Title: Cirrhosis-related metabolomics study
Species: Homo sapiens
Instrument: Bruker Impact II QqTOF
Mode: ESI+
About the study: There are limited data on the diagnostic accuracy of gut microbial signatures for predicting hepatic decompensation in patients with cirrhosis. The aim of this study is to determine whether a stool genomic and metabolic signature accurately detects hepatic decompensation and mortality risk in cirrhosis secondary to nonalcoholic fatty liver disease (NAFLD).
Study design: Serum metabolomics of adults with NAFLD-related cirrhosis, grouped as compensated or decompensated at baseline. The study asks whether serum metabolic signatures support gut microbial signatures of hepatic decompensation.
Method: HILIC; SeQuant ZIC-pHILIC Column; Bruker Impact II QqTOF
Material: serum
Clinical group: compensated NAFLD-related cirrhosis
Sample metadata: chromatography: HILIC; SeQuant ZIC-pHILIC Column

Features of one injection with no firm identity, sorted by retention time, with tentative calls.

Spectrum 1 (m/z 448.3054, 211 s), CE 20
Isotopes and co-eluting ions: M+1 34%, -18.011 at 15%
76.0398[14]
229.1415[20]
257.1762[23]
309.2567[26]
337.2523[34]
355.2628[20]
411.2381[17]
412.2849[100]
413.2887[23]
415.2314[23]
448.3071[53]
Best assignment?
Neutral losses: 2 H2O to 412.2849. Ion C26H42NO5+, likely [M+H]+ of C26H41NO5; structure open. Confidence 0.70.
Structure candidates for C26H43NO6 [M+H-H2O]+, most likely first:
  0.15 glycocholic acid, CC(CCC(=O)NCC(=O)O)C1CCC2C3C(O)CC4CC(O)CCC4(C)C3CC(O)C12C
  0.85 not listed

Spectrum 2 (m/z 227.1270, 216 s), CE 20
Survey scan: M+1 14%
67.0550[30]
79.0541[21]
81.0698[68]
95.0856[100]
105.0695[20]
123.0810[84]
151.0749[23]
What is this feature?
Neutral losses: C5H8O4 to 95.0856, C6H10O4 to 81.0698. Ion C12H19O4+, likely [M+H]+ of C12H18O4; structure open. Confidence 0.84.

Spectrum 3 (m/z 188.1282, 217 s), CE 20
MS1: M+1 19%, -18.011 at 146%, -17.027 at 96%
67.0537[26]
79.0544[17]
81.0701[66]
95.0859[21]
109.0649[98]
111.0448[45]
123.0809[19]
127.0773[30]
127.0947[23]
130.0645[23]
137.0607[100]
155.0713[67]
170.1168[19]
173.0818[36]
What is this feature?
Neutral losses: H2O to 170.1168. Ion formula C9H18NO3+; adduct and structure open. Another ion of the same compound would help confirm this. Confidence 0.91.

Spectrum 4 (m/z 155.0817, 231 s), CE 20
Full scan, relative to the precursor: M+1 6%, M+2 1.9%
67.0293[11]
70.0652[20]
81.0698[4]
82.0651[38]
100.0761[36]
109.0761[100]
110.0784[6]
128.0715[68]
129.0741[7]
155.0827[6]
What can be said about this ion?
Neutral losses: HCN to 128.0715, CH2O2 to 109.0761. [M+H]+ of C7H10N2O2, probably 1-(cyanomethyl)pyrrolidine-2-carboxylic acid, N#CCN1CCCC1C(=O)O. Likely class: Carboxylic acids and derivatives. Confidence 0.72.
Structure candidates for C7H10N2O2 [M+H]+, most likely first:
  0.72 1-(cyanomethyl)pyrrolidine-2-carboxylic acid, N#CCN1CCCC1C(=O)O
  0.28 not listed

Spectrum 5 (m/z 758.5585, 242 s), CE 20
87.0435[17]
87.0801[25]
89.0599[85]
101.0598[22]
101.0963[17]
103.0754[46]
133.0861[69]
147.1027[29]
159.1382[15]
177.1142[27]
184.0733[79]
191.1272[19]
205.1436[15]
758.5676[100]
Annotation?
Fragments with one fitting formula: 89.0599 C4H9O2+, 87.0435 C4H7O2+. No formula scored well. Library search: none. The spectrum may be mixed.

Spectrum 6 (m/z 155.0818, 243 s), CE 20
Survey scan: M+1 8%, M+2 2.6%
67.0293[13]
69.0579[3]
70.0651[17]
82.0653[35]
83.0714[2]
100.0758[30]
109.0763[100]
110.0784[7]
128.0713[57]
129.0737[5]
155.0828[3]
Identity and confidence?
Neutral losses: HCN to 128.0713, CH2O2 to 109.0763. [M+H]+ of C7H10N2O2, probably 1-(cyanomethyl)pyrrolidine-2-carboxylic acid, N#CCN1CCCC1C(=O)O. Likely class: Carboxylic acids and derivatives. Confidence 0.72.
Structure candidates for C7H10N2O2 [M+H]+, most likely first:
  0.72 1-(cyanomethyl)pyrrolidine-2-carboxylic acid, N#CCN1CCCC1C(=O)O
  0.28 not listed

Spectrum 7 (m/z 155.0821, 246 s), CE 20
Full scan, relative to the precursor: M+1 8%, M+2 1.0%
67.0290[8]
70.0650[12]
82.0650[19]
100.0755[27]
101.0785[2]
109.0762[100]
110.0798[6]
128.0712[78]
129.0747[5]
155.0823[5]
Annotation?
Neutral losses: HCN to 128.0712, CH2O2 to 109.0762. [M+H]+ of C7H10N2O2, probably 1-(cyanomethyl)pyrrolidine-2-carboxylic acid, N#CCN1CCCC1C(=O)O. Likely class: Carboxylic acids and derivatives. Confidence 0.72.
Structure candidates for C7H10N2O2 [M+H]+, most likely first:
  0.72 1-(cyanomethyl)pyrrolidine-2-carboxylic acid, N#CCN1CCCC1C(=O)O
  0.28 not listed

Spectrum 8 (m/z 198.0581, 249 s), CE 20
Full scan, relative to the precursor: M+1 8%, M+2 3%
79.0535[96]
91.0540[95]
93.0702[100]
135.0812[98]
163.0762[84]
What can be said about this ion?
Tentative composition C9H12NO2S+. Confidence 0.75.

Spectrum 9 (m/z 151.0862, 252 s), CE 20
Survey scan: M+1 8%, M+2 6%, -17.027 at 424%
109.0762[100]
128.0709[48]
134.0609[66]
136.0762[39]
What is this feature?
Neutral losses: NH3 to 134.0609, C2H2O to 109.0762. Ion C8H11N2O+, likely [M+H]+ of C8H10N2O; structure open. Confidence 0.76.
Structure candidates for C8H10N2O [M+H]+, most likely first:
  0.07 3-Aminoacetanilide, CC(=O)Nc1cccc(N)c1
  0.04 4`-Aminoacetanilide, CC(=O)Nc1ccc(N)cc1
  0.04 N-(4H-azepin-5-yl)acetamide, CC(=O)NC1=CC=NC=CC1
  0.85 not listed

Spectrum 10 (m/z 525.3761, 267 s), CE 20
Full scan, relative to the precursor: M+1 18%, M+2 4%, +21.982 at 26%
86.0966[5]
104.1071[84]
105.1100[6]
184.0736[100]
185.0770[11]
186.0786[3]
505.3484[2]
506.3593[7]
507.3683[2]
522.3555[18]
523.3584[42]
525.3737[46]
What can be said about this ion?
Ion formula C26H55NO7P+; adduct and structure open. What was isolated is the M+1 isotope of that ion. Confidence 0.98.

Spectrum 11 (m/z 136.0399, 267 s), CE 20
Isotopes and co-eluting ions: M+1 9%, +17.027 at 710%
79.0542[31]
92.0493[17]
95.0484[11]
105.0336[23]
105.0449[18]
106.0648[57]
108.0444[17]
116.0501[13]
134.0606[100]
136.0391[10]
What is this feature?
Neutral losses: CO to 108.0444, CO2 to 92.0493. Tentative composition C7H6NO2+. This scan alone may not settle the call. Much of the strong signal is not assigned to this ion.

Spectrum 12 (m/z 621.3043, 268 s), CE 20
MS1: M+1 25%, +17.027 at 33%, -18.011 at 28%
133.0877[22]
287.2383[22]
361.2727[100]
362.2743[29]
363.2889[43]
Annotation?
Tentatively the lipid LPI 20:4 (C29H49O12P, [M+H]+). Confidence 0.64.

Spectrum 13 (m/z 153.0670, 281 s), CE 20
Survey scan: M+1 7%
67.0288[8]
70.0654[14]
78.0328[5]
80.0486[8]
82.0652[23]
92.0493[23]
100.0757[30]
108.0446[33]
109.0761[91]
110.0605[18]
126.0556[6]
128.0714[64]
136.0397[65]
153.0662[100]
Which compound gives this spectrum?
Neutral losses: NH3 to 136.0397, HNCO to 110.0605, CH3NO to 108.0446. [M+H]+ of C7H8N2O2; best candidate, uncertain: N1-Methyl-4-pyridone-3-carboxamide, Cn1ccc(=O)c(C(N)=O)c1. Confidence 0.69.
Structure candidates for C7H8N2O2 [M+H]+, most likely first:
  0.69 N1-Methyl-4-pyridone-3-carboxamide, Cn1ccc(=O)c(C(N)=O)c1
  0.04 3,4-Diaminobenzoic acid, Nc1ccc(C(=O)O)cc1N
  0.27 not listed

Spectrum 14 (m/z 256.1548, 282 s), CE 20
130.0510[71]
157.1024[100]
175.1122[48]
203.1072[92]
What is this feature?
Tentative composition C13H22NO4+. The call may need more than this one scan. Confidence 0.67.

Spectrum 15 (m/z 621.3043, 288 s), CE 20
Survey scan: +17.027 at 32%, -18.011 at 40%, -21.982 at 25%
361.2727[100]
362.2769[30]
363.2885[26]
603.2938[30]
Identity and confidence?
Neutral losses: H2O to 603.2938. Tentatively the lipid LPI 20:4 (C29H49O12P, [M+H]+). Confidence 0.60.

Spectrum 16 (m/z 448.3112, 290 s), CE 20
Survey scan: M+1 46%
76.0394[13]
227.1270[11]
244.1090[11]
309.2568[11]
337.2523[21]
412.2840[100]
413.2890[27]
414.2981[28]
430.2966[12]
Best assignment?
[M+H-H2O]+ of C26H43NO6; a weak lead is glycocholic acid, CC(CCC(=O)NCC(=O)O)C1CCC2C3C(O)CC4CC(O)CCC4(C)C3CC(O)C12C or something close to it. Confidence 0.63.
Structure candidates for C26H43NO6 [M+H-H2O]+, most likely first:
  0.10 CC(CCC(=O)NCC(=O)O)C1CCC2C3CC(O)C4CC(O)CCC4(C)C3CC(O)C12C
  0.08 glycocholic acid, CC(CCC(=O)NCC(=O)O)C1CCC2C3C(O)CC4CC(O)CCC4(C)C3CC(O)C12C
  0.82 not listed

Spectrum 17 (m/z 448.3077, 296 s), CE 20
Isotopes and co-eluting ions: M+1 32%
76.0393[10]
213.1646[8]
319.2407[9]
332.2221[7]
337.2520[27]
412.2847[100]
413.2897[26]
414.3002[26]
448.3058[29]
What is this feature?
Neutral losses: 2 H2O to 412.2847. [M+H-H2O]+ of C26H43NO6; a weak lead is glycocholic acid, CC(CCC(=O)NCC(=O)O)C1CCC2C3C(O)CC4CC(O)CCC4(C)C3CC(O)C12C or something close to it. Confidence 0.64.
Structure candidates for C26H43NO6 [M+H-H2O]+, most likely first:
  0.10 CC(CCC(=O)NCC(=O)O)C1CCC2C3CC(O)C4CC(O)CCC4(C)C3CC(O)C12C
  0.08 glycocholic acid, CC(CCC(=O)NCC(=O)O)C1CCC2C3C(O)CC4CC(O)CCC4(C)C3CC(O)C12C
  0.82 not listed

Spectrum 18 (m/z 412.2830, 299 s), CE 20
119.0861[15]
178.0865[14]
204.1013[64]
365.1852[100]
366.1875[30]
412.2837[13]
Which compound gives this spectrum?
Ion formula C26H38NO3+; adduct and structure open. May be an in-source fragment.

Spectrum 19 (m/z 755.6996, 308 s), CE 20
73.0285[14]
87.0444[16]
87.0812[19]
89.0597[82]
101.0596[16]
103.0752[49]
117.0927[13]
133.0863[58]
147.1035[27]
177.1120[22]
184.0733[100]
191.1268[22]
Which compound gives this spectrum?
Fragments with one fitting formula: 89.0597 C4H9O2+, 87.0444 C4H7O2+, 73.0285 C3H5O2+. No formula scored well. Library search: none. The spectrum may be mixed.

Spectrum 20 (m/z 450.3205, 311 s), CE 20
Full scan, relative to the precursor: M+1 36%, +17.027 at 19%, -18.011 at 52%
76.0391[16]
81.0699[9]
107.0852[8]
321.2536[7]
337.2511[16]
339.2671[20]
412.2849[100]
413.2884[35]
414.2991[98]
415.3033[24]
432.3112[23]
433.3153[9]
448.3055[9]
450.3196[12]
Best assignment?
Neutral losses: H2O to 432.3112, 2 H2O to 414.2991. Ion formula C26H44NO5+; adduct and structure open. Confidence 0.99.

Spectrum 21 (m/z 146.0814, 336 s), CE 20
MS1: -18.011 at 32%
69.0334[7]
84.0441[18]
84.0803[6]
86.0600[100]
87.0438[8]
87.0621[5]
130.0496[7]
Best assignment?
Neutral losses: C2H4O2 to 86.0600. [M+H]+ of C6H11NO3, probably 4-acetamidobutanoate, CC(=O)NCCCC(=O)O. Confidence 0.80.
Structure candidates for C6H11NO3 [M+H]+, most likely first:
  0.80 4-acetamidobutanoate, CC(=O)NCCCC(=O)O
  0.20 not listed

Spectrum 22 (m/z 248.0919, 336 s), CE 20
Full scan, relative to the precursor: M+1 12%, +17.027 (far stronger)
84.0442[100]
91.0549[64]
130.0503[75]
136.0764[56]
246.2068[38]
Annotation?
Ion C13H14NO4+, likely [M+H]+ of C13H13NO4; structure open. Confidence 0.72.
Structure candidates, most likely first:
  0.11 5-oxo-1-(2-phenylacetyl)pyrrolidine-2-carboxylic acid, O=C(O)C1CCC(=O)N1C(=O)Cc1ccccc1 as [M+H]+
  0.07 N-Phenylacetylglutamic acid, O=C(O)CCC(NC(=O)Cc1ccccc1)C(=O)O as [M+H-H2O]+
  0.04 N-(2,6-dioxooxan-3-yl)-2-phenylacetamide, O=C(Cc1ccccc1)NC1CCC(=O)OC1=O as [M+H]+
  0.78 not listed

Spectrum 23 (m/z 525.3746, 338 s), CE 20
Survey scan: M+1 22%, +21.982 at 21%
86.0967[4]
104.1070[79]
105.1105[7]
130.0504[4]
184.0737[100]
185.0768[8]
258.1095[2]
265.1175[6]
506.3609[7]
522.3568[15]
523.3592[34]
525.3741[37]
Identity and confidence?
Ion formula C26H55NO7P+; adduct and structure open. What was isolated is the M+1 isotope of that ion. Confidence 0.98.

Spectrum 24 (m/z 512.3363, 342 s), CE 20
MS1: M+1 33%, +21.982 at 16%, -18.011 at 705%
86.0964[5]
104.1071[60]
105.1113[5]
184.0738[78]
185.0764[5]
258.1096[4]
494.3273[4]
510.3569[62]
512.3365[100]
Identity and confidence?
Tentatively the lipid LPC 16:0;O (C24H50NO8P, [M+H]+). This scan alone may not settle the call. Confidence 0.78.

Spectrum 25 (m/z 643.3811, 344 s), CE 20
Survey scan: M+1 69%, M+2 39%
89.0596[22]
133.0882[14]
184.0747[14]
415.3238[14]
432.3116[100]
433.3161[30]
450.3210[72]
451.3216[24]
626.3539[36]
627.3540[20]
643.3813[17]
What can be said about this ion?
Neutral losses: NH3 to 626.3539. Ion C32H55N2O11+, likely [M+NH4]+ of C32H51NO11; structure open. Confidence 0.83.
Structure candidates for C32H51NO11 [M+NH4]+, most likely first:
  0.18 Glycochenodeoxycholic acid 3-glucuronide, CC(CCC(=O)NCC(=O)O)C1CCC2C3C(O)CC4CC(OC5OC(C(=O)O)C(O)C(O)C5O)CCC4(C)C3CCC12C
  0.07 CC(CCC(=O)NCC(=O)O)C1CCC2C3CCC4CC(OC5OC(C(=O)O)C(O)C(O)C5O)CCC4(C)C3CC(O)C12C (in silico)
  0.75 not listed

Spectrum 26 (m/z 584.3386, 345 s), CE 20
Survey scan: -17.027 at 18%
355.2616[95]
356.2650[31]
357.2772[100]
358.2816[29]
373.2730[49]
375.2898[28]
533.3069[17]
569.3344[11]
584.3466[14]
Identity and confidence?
Tentative composition C30H51NO8P+. This scan alone may not settle the call. Confidence 0.82.

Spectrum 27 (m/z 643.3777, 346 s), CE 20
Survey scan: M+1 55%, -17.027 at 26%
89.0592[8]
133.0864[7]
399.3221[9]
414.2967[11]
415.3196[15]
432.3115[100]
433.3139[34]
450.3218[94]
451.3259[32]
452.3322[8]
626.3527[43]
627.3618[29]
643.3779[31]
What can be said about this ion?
Neutral losses: NH3 to 626.3527. Ion C32H55N2O11+, likely [M+NH4]+ of C32H51NO11; structure open. Likely class: Steroids and steroid derivatives. Confidence 0.84.
Structure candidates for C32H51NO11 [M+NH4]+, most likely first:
  0.18 Glycochenodeoxycholic acid 3-glucuronide, CC(CCC(=O)NCC(=O)O)C1CCC2C3C(O)CC4CC(OC5OC(C(=O)O)C(O)C(O)C5O)CCC4(C)C3CCC12C
  0.07 CC(CCC(=O)NCC(=O)O)C1CCC2C3CCC4CC(OC5OC(C(=O)O)C(O)C(O)C5O)CCC4(C)C3CC(O)C12C (in silico)
  0.75 not listed

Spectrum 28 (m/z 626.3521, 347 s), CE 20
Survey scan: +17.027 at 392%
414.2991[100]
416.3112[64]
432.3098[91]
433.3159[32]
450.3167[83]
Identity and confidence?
Neutral losses: C6H8O6 to 450.3167. Tentative composition C32H52NO11+. Confidence 0.64.
Structure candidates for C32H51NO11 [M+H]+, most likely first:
  0.09 CC(CCC(=O)NCC(=O)O)C1CCC2C3CCC4CC(OC5OC(C(=O)O)C(O)C(O)C5O)CCC4(C)C3CC(O)C12C (in silico)
  0.08 Glycochenodeoxycholic acid 3-glucuronide, CC(CCC(=O)NCC(=O)O)C1CCC2C3C(O)CC4CC(OC5OC(C(=O)O)C(O)C(O)C5O)CCC4(C)C3CCC12C
  0.83 not listed

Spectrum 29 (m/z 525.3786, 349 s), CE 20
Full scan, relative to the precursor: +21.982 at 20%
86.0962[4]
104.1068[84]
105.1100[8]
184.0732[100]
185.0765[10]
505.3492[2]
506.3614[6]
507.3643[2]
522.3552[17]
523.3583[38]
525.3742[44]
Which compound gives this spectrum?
Tentative composition C26H55NO7P+. What was isolated is the M+1 isotope of that ion. Confidence 0.68.
